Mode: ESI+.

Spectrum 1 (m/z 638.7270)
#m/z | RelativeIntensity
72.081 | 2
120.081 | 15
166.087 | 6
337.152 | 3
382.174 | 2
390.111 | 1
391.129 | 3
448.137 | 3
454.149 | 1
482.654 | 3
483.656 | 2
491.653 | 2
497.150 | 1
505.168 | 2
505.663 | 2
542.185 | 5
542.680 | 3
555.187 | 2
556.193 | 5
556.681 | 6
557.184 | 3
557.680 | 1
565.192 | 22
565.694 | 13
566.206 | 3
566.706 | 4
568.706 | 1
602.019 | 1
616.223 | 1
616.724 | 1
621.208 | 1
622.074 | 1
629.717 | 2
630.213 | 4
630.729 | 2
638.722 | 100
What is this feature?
Small ions: 166.087 C9H12NO2+, 120.081 C8H10N+, 72.081 C4H10N+. Possible markers: 120.081 (phenylalanine immonium). Formula: undetermined. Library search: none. Retention time: 3.8 min.

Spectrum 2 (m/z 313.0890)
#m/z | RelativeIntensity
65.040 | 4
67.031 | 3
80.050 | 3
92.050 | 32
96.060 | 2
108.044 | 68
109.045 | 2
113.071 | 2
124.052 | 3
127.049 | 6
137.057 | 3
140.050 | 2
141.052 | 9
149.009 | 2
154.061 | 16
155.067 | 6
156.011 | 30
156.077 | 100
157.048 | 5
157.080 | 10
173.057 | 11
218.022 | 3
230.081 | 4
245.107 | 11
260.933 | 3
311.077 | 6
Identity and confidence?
Small ions: 156.077 C6H10N3O2+, 92.050 C6H6N+. Formula: undetermined. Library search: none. Retention time: 3.9 min.

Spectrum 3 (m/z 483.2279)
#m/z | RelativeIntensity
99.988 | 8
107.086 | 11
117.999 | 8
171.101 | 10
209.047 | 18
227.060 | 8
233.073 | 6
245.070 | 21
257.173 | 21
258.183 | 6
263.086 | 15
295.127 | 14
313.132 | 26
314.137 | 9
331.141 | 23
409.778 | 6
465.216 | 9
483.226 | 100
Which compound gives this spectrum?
Precursor loses H2O to 465.216. Small ions: 107.086 C8H11+. Formula: undetermined. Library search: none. Retention time: 6.0 min.

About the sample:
Species: Homo sapiens
Instrument: maXis
Preparation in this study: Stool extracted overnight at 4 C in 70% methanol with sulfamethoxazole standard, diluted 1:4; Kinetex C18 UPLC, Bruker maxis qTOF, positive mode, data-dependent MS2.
Material: blood serum
Clinical group: inflammatory bowel disease
Project: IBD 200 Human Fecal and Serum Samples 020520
